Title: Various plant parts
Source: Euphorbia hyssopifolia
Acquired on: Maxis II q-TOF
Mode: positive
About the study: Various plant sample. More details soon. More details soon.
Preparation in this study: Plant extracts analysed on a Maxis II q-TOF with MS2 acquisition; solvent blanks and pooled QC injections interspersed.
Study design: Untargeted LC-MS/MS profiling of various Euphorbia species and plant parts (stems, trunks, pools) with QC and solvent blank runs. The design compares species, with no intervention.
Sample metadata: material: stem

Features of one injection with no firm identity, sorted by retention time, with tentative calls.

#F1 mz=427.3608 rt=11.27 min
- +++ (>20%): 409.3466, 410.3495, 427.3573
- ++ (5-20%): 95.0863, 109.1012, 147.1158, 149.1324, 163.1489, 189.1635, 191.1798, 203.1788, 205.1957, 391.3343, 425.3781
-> Losses from the precursor: H2O to 409.3466. Ion C29H47O2+, likely [M+H]+ of C29H46O2; structure open.

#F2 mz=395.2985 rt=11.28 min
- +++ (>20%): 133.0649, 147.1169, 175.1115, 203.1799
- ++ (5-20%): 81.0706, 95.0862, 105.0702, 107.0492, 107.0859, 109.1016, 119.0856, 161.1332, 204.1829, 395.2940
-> Fragment formulas: 203.1799 C15H23+, 175.1115 C12H15O+, 133.0649 C9H9O+, 109.1016 C8H13+. Best ion formula, uncertain: C27H39O2+.

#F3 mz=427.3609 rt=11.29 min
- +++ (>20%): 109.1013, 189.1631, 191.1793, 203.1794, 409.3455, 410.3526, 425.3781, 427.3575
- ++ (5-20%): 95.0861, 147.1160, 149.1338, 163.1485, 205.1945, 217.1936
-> Ion C29H47O2+, likely [M+H]+ of C29H46O2; structure open.

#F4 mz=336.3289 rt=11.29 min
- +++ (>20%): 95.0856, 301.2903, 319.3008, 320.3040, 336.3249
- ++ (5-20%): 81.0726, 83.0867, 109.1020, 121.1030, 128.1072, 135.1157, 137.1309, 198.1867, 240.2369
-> Losses from the precursor: NH3 to 319.3008, H2O + NH3 to 301.2903. Tentatively the lipid FA 22:2 amide (C22H41NO, [M+H]+).

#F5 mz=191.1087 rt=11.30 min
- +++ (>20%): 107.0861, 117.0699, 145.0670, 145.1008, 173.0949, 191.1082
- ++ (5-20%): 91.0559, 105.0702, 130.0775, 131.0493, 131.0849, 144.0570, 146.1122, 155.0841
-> Losses from the precursor: CH2O2 to 145.1008, C2H4O2 to 131.0849. Ion C12H15O2+, likely [M+H]+ of C12H14O2; structure open.
Chance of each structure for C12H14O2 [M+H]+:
- CCC=Cc1oc(O)c2c1CCC=C2, p=0.12
- something else, p=0.88

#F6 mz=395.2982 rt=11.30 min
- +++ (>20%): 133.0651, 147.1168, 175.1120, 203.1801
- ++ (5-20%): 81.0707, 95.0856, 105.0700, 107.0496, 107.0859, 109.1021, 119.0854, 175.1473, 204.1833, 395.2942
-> Assigned ions: 203.1801 C15H23+, 175.1120 C12H15O+. Best ion formula, uncertain: C27H39O2+.

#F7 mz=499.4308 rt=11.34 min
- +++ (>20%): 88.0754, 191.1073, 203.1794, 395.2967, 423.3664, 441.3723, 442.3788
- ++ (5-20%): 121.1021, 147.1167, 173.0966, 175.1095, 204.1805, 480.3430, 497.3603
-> Best ion formula, uncertain: C32H55N2O2+. Another ion of the same compound would help confirm this.

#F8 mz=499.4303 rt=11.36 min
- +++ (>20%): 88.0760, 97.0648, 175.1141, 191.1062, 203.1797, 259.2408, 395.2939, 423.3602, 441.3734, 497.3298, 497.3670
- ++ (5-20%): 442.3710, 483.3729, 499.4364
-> By mass alone: 97.0648 C6H9O+, 88.0760 C4H10NO+. Ranked ion formulas (unconfirmed): C32H55N2O2+, score 0.36. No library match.

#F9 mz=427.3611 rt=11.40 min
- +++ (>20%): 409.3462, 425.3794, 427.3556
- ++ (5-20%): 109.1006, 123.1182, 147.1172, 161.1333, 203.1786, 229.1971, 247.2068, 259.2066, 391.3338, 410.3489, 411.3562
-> Losses from the precursor: H2O to 409.3462. Fragment formulas: 409.3462 C29H45O+, 161.1333 C12H17+, 109.1006 C8H13+. Ion C29H47O2+, likely [M+H]+ of C29H46O2; structure open.

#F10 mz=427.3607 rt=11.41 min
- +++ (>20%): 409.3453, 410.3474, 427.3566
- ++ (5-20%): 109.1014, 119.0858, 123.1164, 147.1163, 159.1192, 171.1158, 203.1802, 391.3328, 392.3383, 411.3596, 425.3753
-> Ion formula C29H47O2+; adduct and structure open. This scan alone may not settle the call.

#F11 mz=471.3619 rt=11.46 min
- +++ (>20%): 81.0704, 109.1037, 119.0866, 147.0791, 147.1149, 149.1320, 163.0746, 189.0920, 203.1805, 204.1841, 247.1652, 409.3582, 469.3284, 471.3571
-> By mass alone: 81.0704 C6H9+. No formula scored well. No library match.

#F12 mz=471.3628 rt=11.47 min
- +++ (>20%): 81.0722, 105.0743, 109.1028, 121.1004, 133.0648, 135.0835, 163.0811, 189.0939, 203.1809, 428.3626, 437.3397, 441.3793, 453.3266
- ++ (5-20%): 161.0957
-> No formula scored well. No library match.

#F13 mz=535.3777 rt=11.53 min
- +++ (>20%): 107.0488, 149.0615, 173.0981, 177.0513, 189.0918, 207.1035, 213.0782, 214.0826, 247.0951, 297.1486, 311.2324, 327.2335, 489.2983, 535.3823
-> No formula scored well. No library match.

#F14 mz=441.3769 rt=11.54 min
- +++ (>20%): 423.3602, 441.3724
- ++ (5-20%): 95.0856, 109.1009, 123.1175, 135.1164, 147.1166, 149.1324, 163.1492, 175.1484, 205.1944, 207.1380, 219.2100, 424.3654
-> Ion formula C30H49O2+; adduct and structure open. Likely class: Prenol lipids.

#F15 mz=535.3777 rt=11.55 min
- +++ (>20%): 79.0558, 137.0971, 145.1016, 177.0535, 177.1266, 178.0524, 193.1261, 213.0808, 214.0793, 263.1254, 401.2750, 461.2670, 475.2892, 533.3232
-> By mass alone: 145.1016 C11H13+. No formula scored well. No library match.

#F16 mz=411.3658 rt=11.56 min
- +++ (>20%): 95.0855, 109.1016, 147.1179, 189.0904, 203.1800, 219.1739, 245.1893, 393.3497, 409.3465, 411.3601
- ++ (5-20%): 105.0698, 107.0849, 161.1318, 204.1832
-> By mass alone: 109.1016 C8H13+, 107.0849 C8H11+, 105.0698 C8H9+, 95.0855 C7H11+. No formula scored well. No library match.

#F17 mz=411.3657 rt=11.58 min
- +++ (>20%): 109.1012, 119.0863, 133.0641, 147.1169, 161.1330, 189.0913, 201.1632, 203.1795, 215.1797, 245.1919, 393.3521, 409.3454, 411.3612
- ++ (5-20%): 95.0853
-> Losses from the precursor: H2O to 393.3521. Fragments: 393.3521 C29H45+, 203.1795 C15H23+, 109.1012 C8H13+. Ion C29H47O+, likely [M+H]+ of C29H46O; structure open.

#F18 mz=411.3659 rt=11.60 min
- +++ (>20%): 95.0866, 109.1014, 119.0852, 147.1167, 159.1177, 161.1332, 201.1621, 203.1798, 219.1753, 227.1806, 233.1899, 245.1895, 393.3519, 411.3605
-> Losses from the precursor: H2O to 393.3519. Ion C29H47O+, likely [M+H]+ of C29H46O; structure open.

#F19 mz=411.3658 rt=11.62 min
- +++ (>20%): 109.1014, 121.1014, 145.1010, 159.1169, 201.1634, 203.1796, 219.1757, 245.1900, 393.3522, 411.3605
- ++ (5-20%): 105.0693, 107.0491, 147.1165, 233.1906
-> Losses from the precursor: H2O to 393.3522. Ion C29H47O+, likely [M+H]+ of C29H46O; structure open.

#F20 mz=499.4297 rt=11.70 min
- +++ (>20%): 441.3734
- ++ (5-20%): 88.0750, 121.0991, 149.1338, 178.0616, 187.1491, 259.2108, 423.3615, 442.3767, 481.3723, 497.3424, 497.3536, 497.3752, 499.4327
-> Best ion formula, uncertain: C32H55N2O2+. Another ion of the same compound would help confirm this.

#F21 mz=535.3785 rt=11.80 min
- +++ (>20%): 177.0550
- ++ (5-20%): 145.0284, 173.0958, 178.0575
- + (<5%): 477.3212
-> Best ion formula, uncertain: C30H51N2O6+.

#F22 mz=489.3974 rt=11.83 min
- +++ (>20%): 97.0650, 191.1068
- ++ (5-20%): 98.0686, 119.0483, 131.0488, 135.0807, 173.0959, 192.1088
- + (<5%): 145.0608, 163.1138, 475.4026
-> Fragment formulas: 191.1068 C12H15O2+, 173.0959 C12H13O+, 135.0807 C9H11O+, 97.0650 C6H9O+. Best ion formula, uncertain: C31H53O4+.

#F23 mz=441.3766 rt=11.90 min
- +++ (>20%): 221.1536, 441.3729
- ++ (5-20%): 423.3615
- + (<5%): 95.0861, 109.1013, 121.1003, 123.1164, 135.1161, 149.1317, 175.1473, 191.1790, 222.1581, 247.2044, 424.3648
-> Losses from the precursor: H2O to 423.3615. Ion C30H49O2+, likely [M+H]+ of C30H48O2; structure open.

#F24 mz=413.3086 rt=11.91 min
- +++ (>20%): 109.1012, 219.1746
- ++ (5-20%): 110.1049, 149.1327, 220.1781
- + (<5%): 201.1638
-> Best ion formula, uncertain: C27H41O3+.
Chance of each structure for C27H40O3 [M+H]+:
- CCCCC=CC(C)=CC=CC(=O)OC1CCC2CC(=O)C(=C(C)C)CC2(C)C1C (in silico), p=0.08
- CC=CCCC=CCCC=CC(=O)OC(=O)C=C(C)CCC=C(C)CCC=C(C)C, p=0.06
- something else, p=0.86

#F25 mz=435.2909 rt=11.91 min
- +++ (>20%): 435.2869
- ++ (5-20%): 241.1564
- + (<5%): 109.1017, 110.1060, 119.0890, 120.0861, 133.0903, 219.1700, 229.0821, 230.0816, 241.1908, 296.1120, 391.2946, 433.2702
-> Best ion formula, uncertain: C27H40NaO3+. Another ion of the same compound would help confirm this.

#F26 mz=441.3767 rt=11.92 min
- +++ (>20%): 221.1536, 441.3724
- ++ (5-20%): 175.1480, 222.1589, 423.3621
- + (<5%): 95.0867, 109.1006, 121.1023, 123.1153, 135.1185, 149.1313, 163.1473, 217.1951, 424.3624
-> Losses from the precursor: H2O to 423.3621. Ion C30H49O2+, likely [M+H-H2O]+ of C30H50O3; structure open. This scan alone may not settle the call.

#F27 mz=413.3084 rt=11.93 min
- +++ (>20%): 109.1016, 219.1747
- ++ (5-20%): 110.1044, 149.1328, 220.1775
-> Assigned ions: 219.1747 C15H23O+, 109.1016 C8H13+. Best ion formula, uncertain: C27H41O3+.
Chance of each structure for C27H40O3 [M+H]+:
- CCCCC=CC(C)=CC=CC(=O)OC1CCC2CC(=O)C(=C(C)C)CC2(C)C1C (in silico), p=0.08
- CC=CCCC=CCCC=CC(=O)OC(=O)C=C(C)CCC=C(C)CCC=C(C)C, p=0.06
- something else, p=0.86

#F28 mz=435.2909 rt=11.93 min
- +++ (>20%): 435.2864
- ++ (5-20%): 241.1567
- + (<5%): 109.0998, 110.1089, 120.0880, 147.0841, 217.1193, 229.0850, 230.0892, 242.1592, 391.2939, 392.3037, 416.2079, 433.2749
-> Best ion formula, uncertain: C27H40NaO3+. Another ion of the same compound would help confirm this.

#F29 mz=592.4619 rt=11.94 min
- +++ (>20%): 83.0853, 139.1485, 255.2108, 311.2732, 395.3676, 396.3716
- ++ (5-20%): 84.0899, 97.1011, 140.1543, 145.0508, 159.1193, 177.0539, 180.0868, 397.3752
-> Main product ions: 395.3676 C29H47+, 255.2108 C19H27+, 139.1485 C10H19+, 83.0853 C6H11+. [M+NH4]+ of C35H58O6; probably Stigmasterol glucoside, CCC(C=CC(C)C1CCC2C3CC=C4CC(OC5OC(CO)C(O)C(O)C5O)CCC4(C)C3CCC12C)C(C)C or a near isomer. Likely class: Steroids and steroid derivatives.
